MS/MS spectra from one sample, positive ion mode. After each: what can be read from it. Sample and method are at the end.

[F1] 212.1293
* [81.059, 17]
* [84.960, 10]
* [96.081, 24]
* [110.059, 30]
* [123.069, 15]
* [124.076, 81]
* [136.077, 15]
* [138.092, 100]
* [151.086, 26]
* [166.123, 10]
Ion C11H18NO3+, likely [M+H]+ of C11H17NO3; structure open. Confidence 0.85. RT 3.3 min.
Peak assignments: m/z 96.081 C6H10N+ (C5H8O3 lost); m/z 110.059 C6H8NO+ (C5H10O2 lost); m/z 124.076 C7H10NO+ (C4H8O2 lost); m/z 136.077 C8H10NO+ (C3H8O2 lost); m/z 138.092 C8H12NO+ (C3H6O2 lost); m/z 166.123 C10H16NO+ (CH2O2 lost)

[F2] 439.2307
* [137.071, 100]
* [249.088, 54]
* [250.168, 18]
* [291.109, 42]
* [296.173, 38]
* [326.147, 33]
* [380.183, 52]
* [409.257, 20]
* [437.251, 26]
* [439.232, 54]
Not annotated. RT 3.4 min.

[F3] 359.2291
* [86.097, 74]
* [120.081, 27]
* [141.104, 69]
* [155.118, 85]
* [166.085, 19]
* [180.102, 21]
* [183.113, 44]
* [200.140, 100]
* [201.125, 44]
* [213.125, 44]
[M+H]+ of C16H30N4O5; a weak lead is Asn-Ile-Leu, CCC(C)C(NC(=O)C(N)CC(N)=O)C(=O)NC(CC(C)C)C(=O)O or something close to it. Class: Polypeptides. Confidence 0.52. RT 3.4 min.
Peak assignments: m/z 86.097 C5H12N+; m/z 120.081 C8H10N+; m/z 141.104 C7H13N2O+; m/z 155.118 C8H15N2O+; m/z 180.102 C10H14NO2+ (C6H17N3O3 lost); m/z 183.113 C9H15N2O2+ (C7H16N2O3 lost); m/z 200.140 C9H18N3O2+ (C7H13NO3 lost); m/z 201.125 C9H17N2O3+ (C7H14N2O2 lost); m/z 213.125 C10H17N2O3+ (C6H14N2O2 lost)

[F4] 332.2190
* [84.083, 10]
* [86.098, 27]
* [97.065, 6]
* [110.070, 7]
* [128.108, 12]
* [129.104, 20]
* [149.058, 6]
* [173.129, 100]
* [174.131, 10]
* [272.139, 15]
Ion C15H30N3O5+, likely [M+H]+ of C15H29N3O5; structure open. A better scan would help confirm this. Confidence 0.73. RT 3.4 min.
Peak assignments: m/z 86.098 C5H12N+; m/z 97.065 C6H9O+; m/z 110.070 C5H8N3+; m/z 128.108 C7H14NO+; m/z 129.104 C6H13N2O+; m/z 173.129 C8H17N2O2+ (C7H13NO3 lost)
Chance of each structure for C15H29N3O5 [M+H]+: Ser-Ile-Ile, CCC(C)C(NC(=O)C(NC(=O)C(N)CO)C(C)CC)C(=O)O: 0.17; Ser-Leu-Leu, CC(C)CC(NC(=O)C(CC(C)C)NC(=O)C(N)CO)C(=O)O: 0.06; Ser-Ile-Leu, CCC(C)C(NC(=O)C(N)CO)C(=O)NC(CC(C)C)C(=O)O: 0.06; Thr-Val-Leu, CC(C)CC(NC(=O)C(NC(=O)C(N)C(C)O)C(C)C)C(=O)O: 0.05; Thr-Val-Ile, CCC(C)C(NC(=O)C(NC(=O)C(N)C(C)O)C(C)C)C(=O)O: 0.05; not listed: 0.61

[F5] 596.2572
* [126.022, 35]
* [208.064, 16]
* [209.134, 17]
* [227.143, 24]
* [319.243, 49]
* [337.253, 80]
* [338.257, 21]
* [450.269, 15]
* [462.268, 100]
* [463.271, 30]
[M+H]+ of C26H45NO10S2; a weak lead is 3-Sulfocholyltaurine, CC(CCC(=O)NCCS(=O)(=O)O)C1CCC2C3C(O)CC4CC(OS(=O)(=O)O)CCC4(C)C3CC(O)C12C or something close to it. Confidence 0.52. RT 3.5 min.
Peak assignments: m/z 126.022 C2H8NO3S+; m/z 208.064 C7H14NO4S+; m/z 209.134 C16H17+; m/z 227.143 C16H19O+
Chance of each structure for C26H45NO10S2 [M+H]+: 3-Sulfocholyltaurine, CC(CCC(=O)NCCS(=O)(=O)O)C1CCC2C3C(O)CC4CC(OS(=O)(=O)O)CCC4(C)C3CC(O)C12C: 0.40; CC(CCC(=O)NCCS(=O)(=O)O)C1CCC2C3C(OS(=O)(=O)O)CC4CC(O)CCC4(C)C3CC(O)C12C: 0.13; CC(CCC(=O)NCCS(=O)(=O)O)C1CCC2C3C(OS(=O)(=O)O)C(O)C4CC(O)CCC4(C)C3CCC12C: 0.06; not listed: 0.41

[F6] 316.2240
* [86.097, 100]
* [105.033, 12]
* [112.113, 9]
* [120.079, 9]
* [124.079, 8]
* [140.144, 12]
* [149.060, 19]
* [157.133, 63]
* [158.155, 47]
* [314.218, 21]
Ion formula probably C15H30N3O4+. A better scan would help confirm this. Confidence 0.67. RT 3.5 min.
Peak assignments: m/z 86.097 C5H12N+; m/z 105.033 C7H5O+; m/z 112.113 C7H14N+; m/z 120.079 C8H10N+ (C7H20N2O4 lost); m/z 140.144 C9H18N+ (C6H12N2O4 lost); m/z 149.060 C9H9O2+ (C6H21N3O2 lost); m/z 157.133 C8H17N2O+ (C7H13NO3 lost); m/z 158.155 C9H20NO+ (C6H10N2O3 lost)

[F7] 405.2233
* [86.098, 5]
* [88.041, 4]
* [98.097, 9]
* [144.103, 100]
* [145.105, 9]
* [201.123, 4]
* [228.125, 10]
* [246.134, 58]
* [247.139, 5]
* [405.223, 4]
Ion C18H33N2O8+, likely [M+H]+ of C18H32N2O8; structure open. Confidence 0.79. RT 3.5 min.
Peak assignments: m/z 86.098 C5H12N+; m/z 98.097 C6H12N+; m/z 144.103 C7H14NO2+; m/z 201.123 C9H17N2O3+; m/z 228.125 C11H18NO4+ (C7H15NO4 lost); m/z 246.134 C11H20NO5+ (C7H13NO3 lost); m/z 405.223 precursor

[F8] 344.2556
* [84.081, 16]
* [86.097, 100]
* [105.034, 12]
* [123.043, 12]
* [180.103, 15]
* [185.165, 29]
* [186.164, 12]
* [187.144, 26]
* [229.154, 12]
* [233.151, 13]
Ion C17H34N3O4+, likely [M+H]+ of C17H33N3O4; structure open. A better scan would help confirm this. Confidence 0.90. RT 3.6 min.
Peak assignments: m/z 84.081 C5H10N+; m/z 86.097 C5H12N+; m/z 105.034 C7H5O+; m/z 123.043 C7H7O2+; m/z 180.103 C10H14NO2+ (C7H20N2O2 lost); m/z 185.165 C10H21N2O+ (C7H13NO3 lost); m/z 187.144 C9H19N2O2+ (C8H15NO2 lost); m/z 229.154 C11H21N2O3+ (C6H13NO lost); m/z 233.151 C10H21N2O4+ (C7H13N lost)

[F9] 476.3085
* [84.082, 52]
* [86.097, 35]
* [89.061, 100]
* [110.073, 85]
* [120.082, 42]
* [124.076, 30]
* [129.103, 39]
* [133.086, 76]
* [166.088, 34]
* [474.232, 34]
Ion formula probably C20H46NO11+. Confidence 0.59. RT 3.6 min.
Peak assignments: m/z 89.061 C4H9O2+; m/z 133.086 C6H13O3+; m/z 166.088 C9H12NO2+

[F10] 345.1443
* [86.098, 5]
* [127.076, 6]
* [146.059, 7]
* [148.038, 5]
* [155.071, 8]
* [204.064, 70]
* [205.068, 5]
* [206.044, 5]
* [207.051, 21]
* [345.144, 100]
Ion formula probably C16H22N2NaO5+. Another ion of the same compound would help confirm this. Confidence 0.82. RT 3.7 min.
Peak assignments: m/z 86.098 C5H12N+; m/z 127.076 C7H11O2+; m/z 155.071 C8H11O3+ (C8H11N2NaO2 lost); m/z 345.144 precursor

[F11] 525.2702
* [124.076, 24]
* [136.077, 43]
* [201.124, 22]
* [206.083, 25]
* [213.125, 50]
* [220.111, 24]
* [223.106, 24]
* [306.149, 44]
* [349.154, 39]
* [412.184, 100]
No annotation. RT 3.7 min.

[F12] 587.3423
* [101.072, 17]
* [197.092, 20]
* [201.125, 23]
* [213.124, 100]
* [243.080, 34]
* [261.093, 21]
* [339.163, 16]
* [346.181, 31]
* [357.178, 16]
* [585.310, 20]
Small ions: 101.072 C4H9N2O+. RT 3.7 min.

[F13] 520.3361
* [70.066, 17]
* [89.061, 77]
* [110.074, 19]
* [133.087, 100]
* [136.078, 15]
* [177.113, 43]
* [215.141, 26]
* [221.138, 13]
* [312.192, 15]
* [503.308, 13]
[M+NH4]+ of C22H46O12, probably undecaethylene glycol, OCCOCCOCCOCCOCCOCCOCCOCCOCCOCCOCCO. Confidence 0.85. RT 3.7 min.
Peak assignments: m/z 89.061 C4H9O2+; m/z 133.087 C6H13O3+; m/z 177.113 C8H17O4+; m/z 221.138 C10H21O5+; m/z 503.308 C22H47O12+ (NH3 lost)
Chance of each structure for C22H46O12 [M+NH4]+: undecaethylene glycol, OCCOCCOCCOCCOCCOCCOCCOCCOCCOCCOCCO: 0.85; CCOC(O)COCCOCCOCCOCCOCCOCCOCCOCCOCCO: 0.05; not listed: 0.10

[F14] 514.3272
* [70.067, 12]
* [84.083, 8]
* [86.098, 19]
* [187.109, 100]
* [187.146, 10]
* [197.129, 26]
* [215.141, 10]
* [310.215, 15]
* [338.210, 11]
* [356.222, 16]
Small ions: 86.098 C5H12N+. Often a marker: 86.098 (leucine or isoleucine immonium); isomers are possible. RT 3.8 min.

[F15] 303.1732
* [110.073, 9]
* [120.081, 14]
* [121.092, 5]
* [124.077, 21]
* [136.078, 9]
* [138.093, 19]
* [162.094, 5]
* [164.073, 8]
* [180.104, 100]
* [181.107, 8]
Tentative formulas, best first: C14H27N2O3S+ (82% of fragment height). RT 3.8 min.

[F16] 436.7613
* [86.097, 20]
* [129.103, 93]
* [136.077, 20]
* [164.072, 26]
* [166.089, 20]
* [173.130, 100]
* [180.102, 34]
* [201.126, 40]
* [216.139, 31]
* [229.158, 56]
Small ions: 86.097 C5H12N+. Often a marker: 86.097 (leucine or isoleucine immonium); isomers are possible. RT 3.8 min.

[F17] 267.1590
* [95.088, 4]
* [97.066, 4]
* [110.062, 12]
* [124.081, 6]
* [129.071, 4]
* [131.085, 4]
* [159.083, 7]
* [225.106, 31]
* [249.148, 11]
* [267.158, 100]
The ion is C15H23O4+. A better scan would help confirm this. RT 3.8 min.

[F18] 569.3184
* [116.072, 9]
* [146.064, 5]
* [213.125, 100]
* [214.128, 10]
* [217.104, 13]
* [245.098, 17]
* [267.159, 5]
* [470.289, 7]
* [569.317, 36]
[M+Na]+ of C24H50O13, probably dodecaethylene glycol, OCCOCCOCCOCCOCCOCCOCCOCCOCCOCCOCCOCCO. Another ion of the same compound would help confirm this. Confidence 0.71. RT 3.8 min.

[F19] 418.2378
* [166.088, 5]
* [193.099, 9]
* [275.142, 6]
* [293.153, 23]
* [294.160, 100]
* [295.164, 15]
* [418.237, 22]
Tentative formulas, best first: C20H37NO6P+ (100% of fragment height). RT 3.9 min.

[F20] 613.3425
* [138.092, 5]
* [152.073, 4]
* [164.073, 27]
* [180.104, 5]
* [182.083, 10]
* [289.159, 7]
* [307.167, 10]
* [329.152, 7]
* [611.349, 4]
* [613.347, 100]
The ion is C26H54NaO14+. Another ion of the same compound would help confirm this. RT 3.9 min.

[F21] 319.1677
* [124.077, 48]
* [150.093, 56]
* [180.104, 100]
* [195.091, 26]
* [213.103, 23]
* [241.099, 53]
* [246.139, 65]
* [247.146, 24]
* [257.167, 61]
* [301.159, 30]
Ion formula probably C17H23N2O4+. Confidence 0.69. RT 3.9 min.
Peak assignments: m/z 124.077 C7H10NO+ (C10H13NO3 lost); m/z 150.093 C9H12NO+ (C8H11NO3 lost); m/z 180.104 C10H14NO2+ (C7H9NO2 lost); m/z 213.103 C13H13N2O+ (C4H10O3 lost); m/z 241.099 C14H13N2O2+ (C3H10O2 lost); m/z 247.146 C14H19N2O2+ (C3H4O2 lost); m/z 257.167 C16H21N2O+ (CH2O3 lost)

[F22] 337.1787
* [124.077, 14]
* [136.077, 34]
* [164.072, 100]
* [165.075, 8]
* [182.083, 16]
Ion formula probably C17H25N2O5+. A better scan would help confirm this. Confidence 0.79. RT 4.0 min.
Peak assignments: m/z 124.077 C7H10NO+; m/z 136.077 C8H10NO+; m/z 164.072 C9H10NO2+ (C8H15NO3 lost); m/z 182.083 C9H12NO3+ (C8H13NO2 lost)

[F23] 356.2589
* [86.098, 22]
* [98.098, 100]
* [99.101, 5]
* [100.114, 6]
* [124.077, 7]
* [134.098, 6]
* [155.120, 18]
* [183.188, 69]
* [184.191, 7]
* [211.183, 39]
Ion formula probably C18H34N3O4+. Confidence 0.70. RT 4.1 min.
Peak assignments: m/z 86.098 C5H12N+; m/z 98.098 C6H12N+; m/z 124.077 C7H10NO+; m/z 134.098 C9H12N+; m/z 183.188 C11H23N2+ (C7H11NO4 lost); m/z 211.183 C12H23N2O+ (C6H11NO3 lost)

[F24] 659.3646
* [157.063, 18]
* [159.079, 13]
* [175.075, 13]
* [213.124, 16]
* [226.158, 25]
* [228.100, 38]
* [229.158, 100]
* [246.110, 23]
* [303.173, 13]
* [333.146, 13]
No annotation. RT 4.1 min.

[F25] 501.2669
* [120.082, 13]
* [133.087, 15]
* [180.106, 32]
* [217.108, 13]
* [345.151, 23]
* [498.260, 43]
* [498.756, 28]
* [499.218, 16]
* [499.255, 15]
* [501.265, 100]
Unassigned. RT 4.1 min.

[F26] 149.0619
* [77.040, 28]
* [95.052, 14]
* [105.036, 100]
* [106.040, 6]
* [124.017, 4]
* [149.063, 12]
Tentative formulas, best first: C6H13O2S+ (60% of fragment height). RT 4.2 min.

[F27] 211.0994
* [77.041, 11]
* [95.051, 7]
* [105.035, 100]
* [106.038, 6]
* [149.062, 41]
Tentative formulas, best first: C8H19O4S+ (80% of fragment height). RT 4.2 min.

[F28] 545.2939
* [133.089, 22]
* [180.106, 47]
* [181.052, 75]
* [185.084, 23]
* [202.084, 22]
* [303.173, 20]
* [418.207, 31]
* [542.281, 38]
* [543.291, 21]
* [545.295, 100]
No confident match or formula. RT 4.2 min.

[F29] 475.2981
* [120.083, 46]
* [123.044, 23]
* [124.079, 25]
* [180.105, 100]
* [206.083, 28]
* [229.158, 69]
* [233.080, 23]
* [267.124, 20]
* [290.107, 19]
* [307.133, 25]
No confident match or formula. RT 4.2 min.

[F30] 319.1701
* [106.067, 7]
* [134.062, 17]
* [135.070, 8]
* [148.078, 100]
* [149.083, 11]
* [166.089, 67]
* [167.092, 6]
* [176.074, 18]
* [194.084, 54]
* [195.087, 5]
Tentative formulas, best first: C14H27N2O4S+ (91% of fragment height). RT 4.3 min.

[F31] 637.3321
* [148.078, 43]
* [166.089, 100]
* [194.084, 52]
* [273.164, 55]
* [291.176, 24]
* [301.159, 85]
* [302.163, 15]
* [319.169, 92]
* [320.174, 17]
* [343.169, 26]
Ion formula probably C34H45N4O8+. Confidence 0.51. RT 4.3 min.
Peak assignments: m/z 273.164 C21H21+; m/z 291.176 C21H23O+

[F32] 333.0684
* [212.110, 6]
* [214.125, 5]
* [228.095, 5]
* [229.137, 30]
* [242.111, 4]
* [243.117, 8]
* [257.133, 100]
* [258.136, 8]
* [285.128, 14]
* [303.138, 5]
Likely metal adduct ion. Confidence 0.50. RT 4.3 min.

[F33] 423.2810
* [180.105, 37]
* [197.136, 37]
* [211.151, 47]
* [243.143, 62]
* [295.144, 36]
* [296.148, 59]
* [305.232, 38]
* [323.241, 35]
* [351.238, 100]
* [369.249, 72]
Mass differences fit 3 H2O to 369.249. RT 4.5 min.

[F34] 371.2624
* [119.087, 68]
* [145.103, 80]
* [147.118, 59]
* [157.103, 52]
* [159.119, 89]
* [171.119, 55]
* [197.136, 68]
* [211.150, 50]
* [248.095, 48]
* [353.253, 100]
Ion formula probably C24H35O3+. A better scan would help confirm this. Confidence 0.57. RT 4.7 min.
Peak assignments: m/z 119.087 C9H11+; m/z 145.103 C11H13+; m/z 147.118 C11H15+; m/z 171.119 C13H15+; m/z 211.150 C16H19+ (C8H16O3 lost)
Chance of each structure for C24H38O5 [M+H-2H2O]+: CC(CCC(=O)O)C1CCC2C3C(=CC(O)C12C)C1(C)CCC(O)CC1CC3O: 0.10; not listed: 0.90

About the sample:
Source: Homo sapiens
Acquired on: maXis
Extract: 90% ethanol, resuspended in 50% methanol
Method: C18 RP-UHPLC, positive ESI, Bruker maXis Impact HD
Material: feces (swab extract)
Data set: feeding study
